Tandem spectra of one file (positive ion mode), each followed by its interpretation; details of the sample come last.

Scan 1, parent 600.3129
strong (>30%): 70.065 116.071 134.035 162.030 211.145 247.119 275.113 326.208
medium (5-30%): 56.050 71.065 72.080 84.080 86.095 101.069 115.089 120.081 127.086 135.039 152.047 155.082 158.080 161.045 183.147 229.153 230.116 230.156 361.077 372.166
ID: Fragments with one fitting formula: 155.082 C7H11N2O2+, 120.081 C8H10N+, 116.071 C5H10NO2+, 70.065 C4H8N+, 56.050 C3H6N+. Elutes at 10.9 min.

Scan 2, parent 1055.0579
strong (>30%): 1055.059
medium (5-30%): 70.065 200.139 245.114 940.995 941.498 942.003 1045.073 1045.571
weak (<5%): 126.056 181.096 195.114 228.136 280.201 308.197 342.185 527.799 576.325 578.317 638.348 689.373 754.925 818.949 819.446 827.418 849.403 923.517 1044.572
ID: Fragments with one fitting formula: 126.056 C6H8NO2+, 70.065 C4H8N+. Elutes at 10.9 min.

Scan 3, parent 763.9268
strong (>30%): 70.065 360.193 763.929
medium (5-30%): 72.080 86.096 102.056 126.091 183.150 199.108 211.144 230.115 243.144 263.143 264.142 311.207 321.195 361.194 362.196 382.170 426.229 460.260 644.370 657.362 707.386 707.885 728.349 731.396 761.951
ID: Fragments with one fitting formula: 102.056 C4H8NO2+, 70.065 C4H8N+. Elutes at 10.8 min.

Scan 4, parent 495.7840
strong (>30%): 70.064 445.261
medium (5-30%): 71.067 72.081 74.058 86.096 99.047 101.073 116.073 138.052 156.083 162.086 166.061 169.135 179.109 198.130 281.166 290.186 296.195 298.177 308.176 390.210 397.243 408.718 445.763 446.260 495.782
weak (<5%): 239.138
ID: Fragments with one fitting formula: 86.096 C5H12N+, 72.081 C4H10N+. Elutes at 10.8 min.

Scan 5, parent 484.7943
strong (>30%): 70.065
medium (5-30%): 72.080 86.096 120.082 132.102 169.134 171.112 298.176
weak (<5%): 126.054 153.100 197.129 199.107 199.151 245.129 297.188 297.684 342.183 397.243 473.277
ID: Fragments with one fitting formula: 169.134 C9H17N2O+, 132.102 C6H14NO2+, 72.080 C4H10N+, 70.065 C4H8N+. Elutes at 10.7 min.

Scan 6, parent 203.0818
strong (>30%): 185.071 [C11H9N2O+ (loss of H2O)] 203.081 [C11H11N2O2+ precursor]
medium (5-30%): 66.040 75.014 77.036 81.052 82.028 [C4H4NO+] 91.042 91.054 [C7H7+] 92.048 114.951 115.053 [C9H7+ (loss of C2H4N2O2)] 117.059 120.993 123.081 129.046 130.066 [C9H8N+ (loss of C2H3NO2)] 134.095 140.052 146.023 158.059 159.073 165.058 167.064 184.076 186.073
weak (<5%): 142.067 184.205
ID: [M+H]+ of C11H10N2O2; best candidate, uncertain: Vasicinone, O=c1c2ccccc2nc2n1CCC2O. Elutes at 10.8 min.
Chance of each structure for C11H10N2O2 [M+H]+: Vasicinone, O=c1c2ccccc2nc2n1CCC2O (0.61) | none of these (0.39)

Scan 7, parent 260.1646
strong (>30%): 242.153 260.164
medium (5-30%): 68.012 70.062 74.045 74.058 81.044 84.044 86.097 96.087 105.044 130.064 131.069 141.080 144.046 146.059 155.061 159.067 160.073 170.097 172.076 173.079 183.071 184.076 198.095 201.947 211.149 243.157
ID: Tentative composition C16H22NO2+. This scan alone may not settle the call. Elutes at 10.8 min.

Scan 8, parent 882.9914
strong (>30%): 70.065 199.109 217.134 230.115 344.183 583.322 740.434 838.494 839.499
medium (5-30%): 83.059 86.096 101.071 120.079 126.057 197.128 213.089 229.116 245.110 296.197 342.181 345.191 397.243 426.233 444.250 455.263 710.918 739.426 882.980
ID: Fragments with one fitting formula: 101.071 C4H9N2O+, 70.065 C4H8N+. Elutes at 10.7 min.

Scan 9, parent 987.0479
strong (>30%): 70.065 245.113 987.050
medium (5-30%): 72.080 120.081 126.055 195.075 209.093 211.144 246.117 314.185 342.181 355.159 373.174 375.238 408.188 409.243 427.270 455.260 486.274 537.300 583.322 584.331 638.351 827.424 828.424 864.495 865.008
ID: Fragments with one fitting formula: 126.055 C6H8NO2+, 120.081 C8H10N+, 72.080 C4H10N+, 70.065 C4H8N+. Elutes at 10.9 min.

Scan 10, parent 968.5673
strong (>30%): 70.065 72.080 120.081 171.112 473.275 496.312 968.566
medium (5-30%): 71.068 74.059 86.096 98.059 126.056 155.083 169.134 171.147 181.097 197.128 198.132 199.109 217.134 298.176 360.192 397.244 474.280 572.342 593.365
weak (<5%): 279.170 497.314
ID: Fragments with one fitting formula: 169.134 C9H17N2O+, 120.081 C8H10N+, 86.096 C5H12N+, 72.080 C4H10N+, 70.065 C4H8N+. Elutes at 10.8 min.

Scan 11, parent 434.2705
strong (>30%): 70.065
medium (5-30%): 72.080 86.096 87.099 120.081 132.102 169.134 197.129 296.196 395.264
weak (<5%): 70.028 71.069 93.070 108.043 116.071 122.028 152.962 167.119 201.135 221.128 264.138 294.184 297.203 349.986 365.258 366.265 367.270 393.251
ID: Fragments with one fitting formula: 169.134 C9H17N2O+, 132.102 C6H14NO2+, 120.081 C8H10N+, 86.096 C5H12N+, 70.065 C4H8N+. Elutes at 10.8 min.

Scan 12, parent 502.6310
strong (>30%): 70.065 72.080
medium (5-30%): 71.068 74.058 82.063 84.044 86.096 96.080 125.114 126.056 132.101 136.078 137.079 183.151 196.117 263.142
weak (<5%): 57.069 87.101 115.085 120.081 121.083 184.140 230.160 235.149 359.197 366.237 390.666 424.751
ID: Fragments with one fitting formula: 96.080 C6H10N+, 70.065 C4H8N+. Elutes at 10.9 min.

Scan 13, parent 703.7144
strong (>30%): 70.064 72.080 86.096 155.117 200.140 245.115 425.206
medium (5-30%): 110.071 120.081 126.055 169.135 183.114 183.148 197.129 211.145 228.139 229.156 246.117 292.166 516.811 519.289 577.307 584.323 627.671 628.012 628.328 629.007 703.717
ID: Fragments with one fitting formula: 126.055 C6H8NO2+, 120.081 C8H10N+, 110.071 C5H8N3+, 86.096 C5H12N+, 72.080 C4H10N+. Elutes at 10.9 min.

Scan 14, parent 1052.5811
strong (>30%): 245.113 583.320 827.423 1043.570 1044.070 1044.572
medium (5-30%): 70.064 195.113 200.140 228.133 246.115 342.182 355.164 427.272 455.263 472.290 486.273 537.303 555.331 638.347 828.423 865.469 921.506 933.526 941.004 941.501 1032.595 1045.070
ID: Fragments with one fitting formula: 70.064 C4H8N+. Elutes at 10.9 min.

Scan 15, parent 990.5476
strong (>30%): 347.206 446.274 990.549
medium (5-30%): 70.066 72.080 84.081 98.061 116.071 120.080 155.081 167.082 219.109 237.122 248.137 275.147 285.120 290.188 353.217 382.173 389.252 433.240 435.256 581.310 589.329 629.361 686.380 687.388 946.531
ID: Fragments with one fitting formula: 167.082 C8H11N2O2+, 120.080 C8H10N+, 116.071 C5H10NO2+, 84.081 C5H10N+, 72.080 C4H10N+. Elutes at 10.8 min.

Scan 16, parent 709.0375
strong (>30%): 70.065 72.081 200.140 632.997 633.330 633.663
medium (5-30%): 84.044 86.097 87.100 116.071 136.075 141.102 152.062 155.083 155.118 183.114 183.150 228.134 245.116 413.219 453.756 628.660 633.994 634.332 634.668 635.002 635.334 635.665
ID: Fragments with one fitting formula: 155.118 C8H15N2O+, 141.102 C7H13N2O+, 116.071 C5H10NO2+, 86.097 C5H12N+, 84.044 C4H6NO+, 72.081 C4H10N+, 70.065 C4H8N+. Elutes at 10.9 min.

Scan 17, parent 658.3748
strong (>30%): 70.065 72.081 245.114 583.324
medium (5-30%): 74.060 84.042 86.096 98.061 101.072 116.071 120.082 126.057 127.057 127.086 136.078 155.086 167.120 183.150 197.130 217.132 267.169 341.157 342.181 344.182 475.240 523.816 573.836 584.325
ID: Fragments with one fitting formula: 155.086 C12H11+, 116.071 C5H10NO2+, 101.072 C4H9N2O+, 86.096 C5H12N+, 74.060 C3H8NO+, 72.081 C4H10N+, 70.065 C4H8N+. Elutes at 10.9 min.

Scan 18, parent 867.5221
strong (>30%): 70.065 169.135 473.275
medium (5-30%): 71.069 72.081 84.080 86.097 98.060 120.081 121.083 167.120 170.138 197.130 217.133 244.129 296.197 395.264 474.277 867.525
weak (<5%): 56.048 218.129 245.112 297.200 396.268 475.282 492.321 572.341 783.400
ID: Fragments with one fitting formula: 120.081 C8H10N+, 98.060 C5H8NO+, 86.097 C5H12N+, 72.081 C4H10N+, 70.065 C4H8N+. Elutes at 10.8 min.

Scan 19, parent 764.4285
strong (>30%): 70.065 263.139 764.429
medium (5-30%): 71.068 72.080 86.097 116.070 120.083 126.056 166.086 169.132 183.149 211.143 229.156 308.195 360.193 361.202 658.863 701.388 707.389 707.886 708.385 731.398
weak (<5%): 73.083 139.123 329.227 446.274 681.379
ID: Fragments with one fitting formula: 139.123 C8H15N2+, 116.070 C5H10NO2+, 86.097 C5H12N+, 70.065 C4H8N+. Elutes at 10.8 min.

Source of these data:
Source: Pseudomonas aeruginosa
Mass spectrometer: timsTOF Pro
Method: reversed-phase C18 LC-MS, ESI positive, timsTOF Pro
Medium: LB medium
Extract: methanol
Time: grown to OD600 about 2
Strain: isolate CH2690
Material: bacterial cell pellet
Data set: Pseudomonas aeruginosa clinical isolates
Keywords: Pseudomonas aeruginosa
MassIVE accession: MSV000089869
